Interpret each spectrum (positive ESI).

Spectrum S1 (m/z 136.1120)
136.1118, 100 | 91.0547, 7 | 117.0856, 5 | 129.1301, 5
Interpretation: Ion formula C9H14N+; adduct and structure open. Eluted at 20.6 min.

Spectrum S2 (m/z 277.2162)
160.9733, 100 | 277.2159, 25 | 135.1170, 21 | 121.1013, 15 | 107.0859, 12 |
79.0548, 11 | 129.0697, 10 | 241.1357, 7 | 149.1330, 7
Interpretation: Ion formula C18H29O2+; adduct and structure open. Some main peaks are unassigned, so the spectrum may be mixed. Eluted at 20.8 min.

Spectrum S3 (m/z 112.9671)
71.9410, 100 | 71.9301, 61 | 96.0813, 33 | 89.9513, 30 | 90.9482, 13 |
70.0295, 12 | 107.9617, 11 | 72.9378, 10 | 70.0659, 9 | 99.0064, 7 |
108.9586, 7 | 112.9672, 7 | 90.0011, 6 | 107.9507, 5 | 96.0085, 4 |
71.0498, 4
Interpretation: Likely inorganic or metal-containing ion. Estimated probability 0.80. Eluted at 21.4 min.

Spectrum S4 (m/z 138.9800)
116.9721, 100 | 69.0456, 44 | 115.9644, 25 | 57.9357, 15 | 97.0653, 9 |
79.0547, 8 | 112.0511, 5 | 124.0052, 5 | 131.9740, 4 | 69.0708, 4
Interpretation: Likely inorganic or metal-containing ion. Estimated probability 0.80. Eluted at 21.4 min.

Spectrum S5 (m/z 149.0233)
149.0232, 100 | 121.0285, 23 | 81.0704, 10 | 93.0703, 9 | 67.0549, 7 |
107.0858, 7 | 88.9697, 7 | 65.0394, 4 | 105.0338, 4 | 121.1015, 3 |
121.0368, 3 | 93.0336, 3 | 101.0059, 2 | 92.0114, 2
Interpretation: Ion formula C8H5O3+; adduct and structure open. This scan alone may not settle the call. Eluted at 22.5 min.

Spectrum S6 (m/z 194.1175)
194.1171, 100 <C11H16NO2+ precursor> | 135.0441, 55 <C8H7O2+ (loss of C3H9N)> | 188.9243, 28 | 149.0596, 18 <C9H9O2+ (loss of C2H7N)> | 58.0661, 10 <C3H8N+ (loss of C8H8O2)> |
170.9729, 10 | 170.9138, 7 | 123.8502, 6
Interpretation: [M]+ of C11H16NO2; best candidate, uncertain: (4-carboxyphenyl)methyl-trimethylazanium, C[N+](C)(C)Cc1ccc(C(=O)O)cc1. Estimated probability 0.65. Eluted at 25.0 min.
Possible structures for C11H16NO2 [M]+ (probability): (4-carboxyphenyl)methyl-trimethylazanium, C[N+](C)(C)Cc1ccc(C(=O)O)cc1: 0.65; (3-carboxyphenyl)methyl-trimethylazanium, C[N+](C)(C)Cc1cccc(C(=O)O)c1: 0.03; not listed: 0.32

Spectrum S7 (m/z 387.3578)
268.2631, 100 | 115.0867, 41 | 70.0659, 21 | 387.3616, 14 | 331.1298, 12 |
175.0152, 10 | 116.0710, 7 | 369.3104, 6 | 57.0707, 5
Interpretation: Tentative composition C22H47N2O3+. Eluted at 26.6 min.

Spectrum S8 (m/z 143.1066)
97.1016, 100 <C7H13+ (loss of CH2O2)> | 55.0552, 76 <C4H7+ (loss of C4H8O2)> | 137.9707, 58 | 83.0864, 45 <C6H11+ (loss of C2H4O2)> | 125.0962, 28 <C8H13O+ (loss of H2O)> |
119.9604, 15 | 55.9353, 15 | 101.9503, 14 | 81.0705, 13 <C6H9+ (loss of C2H6O2)> | 107.0858, 13 <C8H11+ (loss of 2 H2O)> |
69.0343, 9 <C4H5O+ (loss of C4H10O)> | 128.9513, 9 | 143.1063, 8 <C8H15O2+ precursor> | 92.0112, 8 | 59.0500, 8 <C3H7O+ (loss of C5H8O)> |
88.0236, 8 | 69.0708, 8 <C5H9+ (loss of C3H6O2)> | 106.9174, 6
Interpretation: [M+H]+ of C8H14O2; best candidate, uncertain: gamma-Octanolactone, CCCCC1CCC(=O)O1. Estimated probability 0.50. Eluted at 26.9 min.
Possible structures for C8H14O2 [M+H]+ (probability): gamma-Octanolactone, CCCCC1CCC(=O)O1: 0.50; CCCC1CCCC(=O)O1: 0.17; not listed: 0.33

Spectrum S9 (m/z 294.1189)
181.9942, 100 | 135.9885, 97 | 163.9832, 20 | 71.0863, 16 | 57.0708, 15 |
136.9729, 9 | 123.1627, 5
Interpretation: Candidate ion formulas, none certain: C12H24NO3S2+ (score 0.10, explains 61%). Eluted at 27.8 min.

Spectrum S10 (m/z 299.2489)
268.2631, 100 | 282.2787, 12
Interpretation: Tentative composition C18H33O3+. What was isolated is the M+2 isotope of that ion. Eluted at 28.0 min.

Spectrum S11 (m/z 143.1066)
97.1018, 100 <C7H13+ (loss of CH2O2)> | 83.0863, 82 <C6H11+ (loss of C2H4O2)> | 55.0552, 76 <C4H7+ (loss of C4H8O2)> | 137.9709, 64 | 125.0963, 27 <C8H13O+ (loss of H2O)> |
119.9611, 19 | 128.9503, 17 | 143.1066, 17 <C8H15O2+ precursor> | 101.9502, 14 | 69.0708, 14 <C5H9+ (loss of C3H6O2)> |
107.0861, 14 <C8H11+ (loss of 2 H2O)> | 120.9651, 12 | 55.9352, 12 | 81.0709, 11 <C6H9+ (loss of C2H6O2)> | 114.9657, 11 |
132.9763, 11 | 55.0188, 10 <C3H3O+ (loss of C5H12O)> | 90.9485, 9 | 59.0499, 8 <C3H7O+ (loss of C5H8O)> | 72.9379, 8 |
79.0554, 8 <C6H7+ (loss of C2H8O2)> | 67.0552, 8 <C5H7+ (loss of C3H8O2)>
Interpretation: Tentative composition C8H15O2+. This spectrum alone may not be enough to confirm it. Estimated probability 0.79. Eluted at 28.2 min.
Possible structures for C8H14O2 [M+H]+ (probability): gamma-Octanolactone, CCCCC1CCC(=O)O1: 0.37; CCCC1CCCC(=O)O1: 0.12; not listed: 0.51

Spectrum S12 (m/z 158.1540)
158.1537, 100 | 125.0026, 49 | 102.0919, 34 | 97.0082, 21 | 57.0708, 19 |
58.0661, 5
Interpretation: Ion C9H20NO+, likely [M+H]+ of C9H19NO; structure open. Eluted at 28.9 min.

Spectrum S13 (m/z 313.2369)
295.2267, 100 | 277.2164, 51 <C18H29O2+ (loss of 2 H2O)> | 109.1015, 13 <C8H13+> | 95.0859, 13 <C7H11+> | 93.0705, 12 <C7H9+> |
67.0550, 12 <C5H7+> | 71.0863, 11 <C5H11+> | 81.0705, 10 <C6H9+> | 151.1117, 9 <C10H15O+ (loss of C8H18O3)> | 69.0707, 8 <C5H9+> |
107.0858, 8 <C8H11+> | 99.0809, 7 <C6H11O+> | 119.0854, 7 <C9H11+ (loss of C9H22O4)> | 137.0961, 7 <C9H13O+ (loss of C9H20O3)> | 121.1014, 7 <C9H13+ (loss of C9H20O4)> |
55.0552, 6 <C4H7+> | 135.1173, 6 <C10H15+ (loss of C8H18O4)> | 79.0549, 5 <C6H7+> | 95.0495, 4 <C6H7O+> | 133.1013, 4 <C10H13+ (loss of C8H20O4)> |
57.0707, 4 <C4H9+>
Interpretation: Ion C18H33O4+, likely [M+H]+ of C18H32O4; structure open. Estimated probability 0.78. Eluted at 30.0 min.

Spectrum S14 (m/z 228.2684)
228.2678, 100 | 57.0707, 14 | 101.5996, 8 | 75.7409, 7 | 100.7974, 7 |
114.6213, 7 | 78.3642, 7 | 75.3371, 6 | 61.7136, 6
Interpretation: Ion formula C15H34N+; adduct and structure open. This scan alone may not settle the call. Eluted at 31.0 min.

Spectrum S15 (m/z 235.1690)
235.1685, 100 <C15H23O2+ precursor> | 179.1068, 76 <C11H15O2+ (piece *c1cc(C=O)cc(C(C)(C)C)c1O)> | 137.0592, 13 <C8H9O2+ (loss of C7H14)> | 123.0445, 13 <C7H7O2+ (loss of C8H16)> | 57.0708, 11 <C4H9+ (piece *C(C)(C)C)> |
137.0961, 10 <C9H13O+ (loss of C6H10O)> | 131.9743, 8 | 113.9642, 8
Interpretation: [M+H]+ of C15H22O2, probably 3,5-Ditert-butyl-4-hydroxybenzaldehyde, CC(C)(C)c1cc(C=O)cc(C(C)(C)C)c1O. Estimated probability 0.84. Eluted at 31.0 min.
Possible structures for C15H22O2 [M+H]+ (probability): 3,5-Ditert-butyl-4-hydroxybenzaldehyde, CC(C)(C)c1cc(C=O)cc(C(C)(C)C)c1O: 0.84; 3,5-Di-tert-butylsalicylaldehyde, CC(C)(C)c1cc(C=O)c(O)c(C(C)(C)C)c1: 0.06; not listed: 0.10

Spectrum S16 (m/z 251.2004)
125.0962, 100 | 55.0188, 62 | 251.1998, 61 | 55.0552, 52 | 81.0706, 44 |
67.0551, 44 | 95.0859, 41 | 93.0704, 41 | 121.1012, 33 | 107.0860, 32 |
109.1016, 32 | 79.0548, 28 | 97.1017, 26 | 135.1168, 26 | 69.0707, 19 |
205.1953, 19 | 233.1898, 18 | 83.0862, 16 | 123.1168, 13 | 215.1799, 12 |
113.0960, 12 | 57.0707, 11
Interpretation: Precursor loses H2O to 233.1898, 2 H2O to 215.1799, CH2O2 to 205.1953. Small ions: 135.1168 C10H15+, 125.0962 C8H13O+, 123.1168 C9H15+, 121.1012 C9H13+, 113.0960 C7H13O+, 109.1016 C8H13+, 107.0860 C8H11+, 97.1017 C7H13+, 95.0859 C7H11+, 93.0704 C7H9+, 83.0862 C6H11+, 81.0706 C6H9+, 79.0548 C6H7+. Eluted at 31.4 min.

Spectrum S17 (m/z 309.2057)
193.1222, 100 <C12H17O2+ (loss of C6H12O2)> | 71.0863, 8 <C5H11+> | 291.1960, 7 <C18H27O3+ (loss of H2O)> | 307.1380, 6 | 162.0899, 4 |
183.1798, 4
Interpretation: Tentative composition C18H29O4+. Estimated probability 0.83. Eluted at 31.4 min.

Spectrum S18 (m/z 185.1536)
73.0292, 100 <C3H5O2+ (loss of C8H16)> | 117.9801, 30 | 116.9723, 18 | 185.1537, 16 <C11H21O2+ precursor> | 69.0706, 15 <C5H9+ (loss of C6H12O2)> |
83.0863, 13 <C6H11+ (loss of C5H10O2)> | 55.0189, 11 <C3H3O+ (loss of C8H18O)> | 57.0708, 11 <C4H9+ (loss of C7H12O2)> | 149.1326, 9 <C11H17+ (loss of 2 H2O)> | 161.9696, 8 |
92.0135, 8 | 131.9741, 8 | 132.9675, 7 | 179.9554, 7 | 107.0862, 6 <C8H11+ (loss of C3H10O2)> |
55.0552, 6 <C4H7+ (loss of C7H14O2)> | 134.9575, 6 | 120.1487, 6 | 167.1078, 6
Interpretation: Tentative composition C11H21O2+. This spectrum alone may not be enough to confirm it. Estimated probability 0.71. Eluted at 31.4 min.

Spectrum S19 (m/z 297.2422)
279.2314, 100 | 97.1018, 81 <C7H13+> | 81.0706, 74 <C6H9+> | 71.0864, 65 <C5H11+> | 125.0963, 63 <C8H13O+ (loss of C10H20O2)> |
67.0551, 61 <C5H7+> | 95.0861, 57 <C7H11+> | 83.0861, 54 <C6H11+> | 183.1385, 51 <C11H19O2+ (loss of C7H14O)> | 55.0552, 49 <C4H7+> |
69.0708, 46 <C5H9+> | 107.0857, 46 <C8H11+ (loss of C10H22O3)> | 189.1122, 42 | 57.0708, 41 <C4H9+> | 109.1015, 30 <C8H13+ (loss of C10H20O3)> |
297.2422, 29 <C18H33O3+ precursor> | 79.0548, 25 <C6H7+> | 93.0703, 24 <C7H9+> | 251.2372, 24 <C17H31O+ (loss of CH2O2)> | 121.1016, 23 <C9H13+ (loss of C9H20O3)> |
135.1169, 23 <C10H15+ (loss of C8H18O3)> | 261.2219, 21 <C18H29O+ (loss of 2 H2O)>
Interpretation: Ion formula C18H33O3+; adduct and structure open. Estimated probability 1.00. Eluted at 32.2 min.

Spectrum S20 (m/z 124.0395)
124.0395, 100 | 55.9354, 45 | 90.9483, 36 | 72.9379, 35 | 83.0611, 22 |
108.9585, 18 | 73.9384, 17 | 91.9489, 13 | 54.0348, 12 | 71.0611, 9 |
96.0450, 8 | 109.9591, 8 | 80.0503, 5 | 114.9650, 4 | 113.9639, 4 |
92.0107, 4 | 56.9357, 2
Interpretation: Ion C6H6NO2+, likely [M+H]+ of C6H5NO2; structure open. Eluted at 32.3 min.

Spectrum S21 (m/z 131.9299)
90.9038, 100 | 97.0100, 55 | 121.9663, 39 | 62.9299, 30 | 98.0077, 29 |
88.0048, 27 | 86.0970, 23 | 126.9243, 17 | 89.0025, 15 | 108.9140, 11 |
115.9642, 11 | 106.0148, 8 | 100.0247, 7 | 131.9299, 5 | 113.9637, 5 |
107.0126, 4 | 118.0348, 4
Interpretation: Likely iron adduct ion: FeC2H3NCl+. Estimated probability 0.97. Eluted at 33.3 min.

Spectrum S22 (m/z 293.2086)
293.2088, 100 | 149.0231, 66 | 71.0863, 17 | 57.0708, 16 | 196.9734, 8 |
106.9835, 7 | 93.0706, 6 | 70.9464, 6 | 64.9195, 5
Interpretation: Tentative composition C16H30NaO3+. Another ion of the same compound would help confirm this. Eluted at 33.4 min.

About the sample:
Instrument: Q Exactive
Method: iterative inclusion list acquisition
Material: sewage sludge
Study: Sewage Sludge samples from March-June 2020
